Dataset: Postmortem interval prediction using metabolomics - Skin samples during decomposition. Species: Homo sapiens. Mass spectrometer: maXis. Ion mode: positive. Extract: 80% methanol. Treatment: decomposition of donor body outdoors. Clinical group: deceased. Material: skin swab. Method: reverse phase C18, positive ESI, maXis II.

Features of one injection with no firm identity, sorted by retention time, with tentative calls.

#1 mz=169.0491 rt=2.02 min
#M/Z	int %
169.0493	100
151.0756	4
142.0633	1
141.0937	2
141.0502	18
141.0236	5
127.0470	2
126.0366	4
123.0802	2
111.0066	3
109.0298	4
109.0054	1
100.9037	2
Composition C8H9O4+; not identified further. This scan alone may not settle the call.

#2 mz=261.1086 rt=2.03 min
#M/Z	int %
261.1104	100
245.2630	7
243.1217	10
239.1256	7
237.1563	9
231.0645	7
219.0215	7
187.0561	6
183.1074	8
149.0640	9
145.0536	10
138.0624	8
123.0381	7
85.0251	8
Tentative composition C13H18NaO4+. This ion alone may not settle the call.

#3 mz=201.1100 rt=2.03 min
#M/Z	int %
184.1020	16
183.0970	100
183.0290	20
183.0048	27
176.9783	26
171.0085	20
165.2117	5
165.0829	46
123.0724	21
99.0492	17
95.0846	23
Tentative composition C10H17O4+. This scan alone may not settle the call.

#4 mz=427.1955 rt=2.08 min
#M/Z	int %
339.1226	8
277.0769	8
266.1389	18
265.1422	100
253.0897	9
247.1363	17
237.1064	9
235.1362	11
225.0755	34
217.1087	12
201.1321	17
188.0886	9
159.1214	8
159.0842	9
Tentative composition C21H31O9+.
Peak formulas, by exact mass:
- 339.1226 C20H19O5+ (loss of CH12O4)
- 265.1422 C15H21O4+
- 253.0897 C9H17O8+
- 225.0755 C11H13O5+
- 217.1087 C10H17O5+

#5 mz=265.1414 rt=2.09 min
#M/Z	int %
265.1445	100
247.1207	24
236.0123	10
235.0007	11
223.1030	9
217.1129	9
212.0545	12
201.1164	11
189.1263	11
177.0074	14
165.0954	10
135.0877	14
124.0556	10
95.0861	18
Tentative composition C15H21O4+. This scan alone may not settle the call.

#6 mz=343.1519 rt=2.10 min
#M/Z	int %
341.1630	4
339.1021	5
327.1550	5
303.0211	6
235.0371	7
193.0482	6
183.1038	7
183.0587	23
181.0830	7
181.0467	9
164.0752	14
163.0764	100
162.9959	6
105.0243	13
Tentatively Di(propylene glycol) dibenzoate, CC(COCC(C)OC(=O)c1ccccc1)OC(=O)c1ccccc1 (C20H22O5, [M+H]+). This scan alone may not settle the call.
Peak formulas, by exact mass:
- 193.0482 C10H9O4+
- 163.0764 C10H11O2+
Chance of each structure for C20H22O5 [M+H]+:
- Di(propylene glycol) dibenzoate, CC(COCC(C)OC(=O)c1ccccc1)OC(=O)c1ccccc1: 56%
- 2-(2-benzoyloxypropoxy)propyl benzoate, CC(COC(=O)c1ccccc1)OCC(C)OC(=O)c1ccccc1: 7%
- 3-(3-benzoyloxypropoxy)propyl benzoate, O=C(OCCCOCCCOC(=O)c1ccccc1)c1ccccc1: 5%
- none of these: 32%

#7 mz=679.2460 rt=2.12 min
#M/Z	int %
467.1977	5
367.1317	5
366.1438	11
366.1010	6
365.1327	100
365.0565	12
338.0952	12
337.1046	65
Tentative composition C35H35N8O5S+. This scan alone may not settle the call.
Chance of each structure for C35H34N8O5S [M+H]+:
- [C-]#[N+]C(=Cc1cc2c(s1)-c1ccc(N(C)CCOC(=O)NCc3ccc(COc4nc(N)nc5nc[nH]c45)cc3)cc1C2(C)C)C(=O)OC: 24%
- COC(=O)C(C#N)=Cc1cc2c(s1)-c1ccc(N(C)CCOC(=O)NCc3ccc(COc4nc(N)nc5nc[nH]c45)cc3)cc1C2(C)C: 7%
- none of these: 69%

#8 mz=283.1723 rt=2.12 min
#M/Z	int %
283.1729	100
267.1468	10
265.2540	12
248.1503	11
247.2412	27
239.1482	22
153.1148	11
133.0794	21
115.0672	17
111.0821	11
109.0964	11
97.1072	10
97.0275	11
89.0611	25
Tentative composition C12H27O7+. This scan alone may not settle the call.

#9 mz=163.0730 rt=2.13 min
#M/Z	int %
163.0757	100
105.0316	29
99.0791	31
Composition C10H11O2+; not identified further. This scan alone may not settle the call.

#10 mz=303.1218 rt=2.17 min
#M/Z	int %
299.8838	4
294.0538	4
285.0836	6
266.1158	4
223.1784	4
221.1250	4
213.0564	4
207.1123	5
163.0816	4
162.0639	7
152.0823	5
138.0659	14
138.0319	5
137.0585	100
C17H19O5+; most likely C17H18O5 as [M+H]+. No structure assigned. This scan alone may not settle the call.
Peak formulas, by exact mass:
- 213.0564 C13H9O3+ (loss of C4H10O2)
- 137.0585 C8H9O2+

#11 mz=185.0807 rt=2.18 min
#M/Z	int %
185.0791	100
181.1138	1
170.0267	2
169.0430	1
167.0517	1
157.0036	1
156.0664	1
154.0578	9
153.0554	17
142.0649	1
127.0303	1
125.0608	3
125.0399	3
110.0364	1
[M+H]+ of C9H12O4; a weak lead is 3,4,5-Trimethoxyphenol, COc1cc(O)cc(OC)c1OC or something close to it.
Peak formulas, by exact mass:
- 185.0791 C9H13O4+ (precursor)
- 153.0554 C8H9O3+ (loss of CH4O)
- 125.0608 C7H9O2+ (loss of C2H4O2)
Chance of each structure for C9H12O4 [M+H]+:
- 3,4,5-Trimethoxyphenol, COc1cc(O)cc(OC)c1OC: 44%
- 2,4,5-trimethoxyphenol, COc1cc(OC)c(OC)cc1O: 6%
- 2,3,5-trimethoxyphenol, COc1cc(O)c(OC)c(OC)c1: 5%
- none of these: 45%

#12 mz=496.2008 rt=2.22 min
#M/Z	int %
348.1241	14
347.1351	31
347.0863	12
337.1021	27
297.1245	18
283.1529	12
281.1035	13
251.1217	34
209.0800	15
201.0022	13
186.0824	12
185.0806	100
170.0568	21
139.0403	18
Composition C20H34NO13+; not identified further. This scan alone may not settle the call.
Peak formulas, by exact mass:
- 347.1351 C15H23O9+
- 283.1529 C15H23O5+
- 209.0800 C11H13O4+
- 201.0022 C7H5O7+
- 185.0806 C9H13O4+
- 139.0403 C7H7O3+

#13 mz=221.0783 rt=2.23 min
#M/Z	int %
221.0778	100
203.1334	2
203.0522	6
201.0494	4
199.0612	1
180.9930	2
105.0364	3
Tentative composition C10H14NaO4+. This ion alone may not settle the call.

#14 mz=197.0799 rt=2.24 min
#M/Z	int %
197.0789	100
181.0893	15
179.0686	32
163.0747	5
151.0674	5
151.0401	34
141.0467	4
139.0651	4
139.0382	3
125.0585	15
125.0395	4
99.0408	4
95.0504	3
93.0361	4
C10H13O4+; most likely C10H12O4 as [M+H]+. No structure assigned. This scan alone may not settle the call.
Peak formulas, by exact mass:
- 197.0789 C10H13O4+ (precursor)
- 179.0686 C10H11O3+ (loss of H2O)
- 151.0401 C8H7O3+ (loss of C2H6O)
- 139.0382 C7H7O3+ (loss of C3H6O)
- 125.0585 C7H9O2+ (loss of C3H4O2)
- 95.0504 C6H7O+
Chance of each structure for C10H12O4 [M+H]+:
- beta-Hydroxypropiovanillone, COc1cc(C(=O)CCO)ccc1O: 18%
- none of these: 82%

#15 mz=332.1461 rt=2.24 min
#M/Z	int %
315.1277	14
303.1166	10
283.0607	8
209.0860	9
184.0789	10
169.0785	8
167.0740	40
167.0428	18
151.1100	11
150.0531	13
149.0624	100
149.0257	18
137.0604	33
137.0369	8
Tentative composition C18H22NO5+. This scan alone may not settle the call. Much of the strong signal is not assigned to this ion.

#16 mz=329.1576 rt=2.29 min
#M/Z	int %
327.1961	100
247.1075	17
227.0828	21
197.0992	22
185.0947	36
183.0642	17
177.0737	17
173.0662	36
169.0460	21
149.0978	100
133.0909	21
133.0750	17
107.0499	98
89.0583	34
Tentative composition C16H25O7+. This scan alone may not settle the call. Much of the strong signal is not assigned to this ion.

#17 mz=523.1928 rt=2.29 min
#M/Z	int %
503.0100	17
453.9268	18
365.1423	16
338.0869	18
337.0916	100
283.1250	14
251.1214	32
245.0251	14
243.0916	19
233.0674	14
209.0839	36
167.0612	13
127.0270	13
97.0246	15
Not annotated.

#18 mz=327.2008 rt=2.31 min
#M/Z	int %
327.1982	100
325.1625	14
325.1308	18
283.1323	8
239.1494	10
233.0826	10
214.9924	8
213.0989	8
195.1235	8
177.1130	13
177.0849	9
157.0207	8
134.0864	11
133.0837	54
Tentative composition C14H31O8+.

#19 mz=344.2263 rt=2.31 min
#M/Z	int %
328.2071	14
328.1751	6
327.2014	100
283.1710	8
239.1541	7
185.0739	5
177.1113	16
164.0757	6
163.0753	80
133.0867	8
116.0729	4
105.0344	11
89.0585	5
[M+NH4]+ of C14H30O8, probably heptaethylene glycol, OCCOCCOCCOCCOCCOCCOCCO.
Peak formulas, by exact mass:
- 327.2014 C14H31O8+ (loss of NH3)
- 177.1113 C8H17O4+ (*CCOCCOCCOCCO)
- 163.0753 C10H11O2+
- 133.0867 C6H13O3+ (*CCOCCOCCO)
- 105.0344 C7H5O+
- 89.0585 C4H9O2+ (*CCOCCO)
Chance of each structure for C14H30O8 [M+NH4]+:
- heptaethylene glycol, OCCOCCOCCOCCOCCOCCOCCO: 88%
- none of these: 12%

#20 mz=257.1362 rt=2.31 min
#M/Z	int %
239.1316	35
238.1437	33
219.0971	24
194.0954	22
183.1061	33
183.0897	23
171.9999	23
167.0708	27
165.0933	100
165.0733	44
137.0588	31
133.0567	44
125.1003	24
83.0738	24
Tentative composition C13H21O5+. This scan alone may not settle the call. Much of the strong signal is not assigned to this ion.

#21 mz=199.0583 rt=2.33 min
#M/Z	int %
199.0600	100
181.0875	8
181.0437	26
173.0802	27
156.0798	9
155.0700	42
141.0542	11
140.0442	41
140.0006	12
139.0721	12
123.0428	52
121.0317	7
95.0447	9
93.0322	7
Tentatively Syringic acid, COc1cc(C(=O)O)cc(OC)c1O (C9H10O5, [M+H]+).

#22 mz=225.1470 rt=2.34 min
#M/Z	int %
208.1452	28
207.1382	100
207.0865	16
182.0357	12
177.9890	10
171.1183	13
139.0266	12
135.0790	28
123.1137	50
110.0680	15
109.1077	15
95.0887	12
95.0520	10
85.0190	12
Tentative composition C13H21O3+.
Peak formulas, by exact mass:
- 207.1382 C13H19O2+ (loss of H2O)
- 171.1183 C13H15+ (loss of 3 H2O)
- 135.0790 C9H11O+ (loss of C4H10O2)

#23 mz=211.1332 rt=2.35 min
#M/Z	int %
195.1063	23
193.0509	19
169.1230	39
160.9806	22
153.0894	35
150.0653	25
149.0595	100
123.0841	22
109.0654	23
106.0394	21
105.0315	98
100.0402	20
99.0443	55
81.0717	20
Mass differences fit C2H2O to 169.1230. By mass alone: 81.0717 C6H9+.

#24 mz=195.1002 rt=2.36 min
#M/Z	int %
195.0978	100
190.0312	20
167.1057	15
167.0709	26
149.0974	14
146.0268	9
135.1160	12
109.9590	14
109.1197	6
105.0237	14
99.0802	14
Mass differences fit CO to 167.1057, C2H4 to 167.0709.

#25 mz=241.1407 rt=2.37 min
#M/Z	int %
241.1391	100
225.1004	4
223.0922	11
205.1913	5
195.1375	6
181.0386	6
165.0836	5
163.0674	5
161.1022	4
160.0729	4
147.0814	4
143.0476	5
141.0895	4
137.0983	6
Mass differences fit CH2O2 to 195.1375.

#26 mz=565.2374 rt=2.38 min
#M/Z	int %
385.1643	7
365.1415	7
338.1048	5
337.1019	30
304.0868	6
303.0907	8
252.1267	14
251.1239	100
Tentative composition C30H38NaO9+.
Peak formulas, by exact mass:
- 365.1415 C22H21O5+
- 337.1019 C18H18NaO5+
- 251.1239 C12H20NaO4+

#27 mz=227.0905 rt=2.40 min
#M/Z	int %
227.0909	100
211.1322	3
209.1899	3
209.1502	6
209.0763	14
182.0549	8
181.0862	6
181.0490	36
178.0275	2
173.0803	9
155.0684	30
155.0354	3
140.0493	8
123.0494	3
C11H15O5+; most likely C11H14O5 as [M+H]+. No structure assigned.

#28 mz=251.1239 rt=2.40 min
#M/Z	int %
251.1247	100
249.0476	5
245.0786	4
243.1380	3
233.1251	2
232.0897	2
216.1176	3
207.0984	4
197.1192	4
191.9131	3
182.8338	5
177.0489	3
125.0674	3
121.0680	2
Tentative composition C12H20NaO4+. This ion alone may not settle the call.

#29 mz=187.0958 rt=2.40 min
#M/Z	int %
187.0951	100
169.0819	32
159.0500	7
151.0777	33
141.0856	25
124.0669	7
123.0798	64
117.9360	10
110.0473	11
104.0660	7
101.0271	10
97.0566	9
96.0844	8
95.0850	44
Composition C9H15O4+; not identified further. This scan alone may not settle the call.
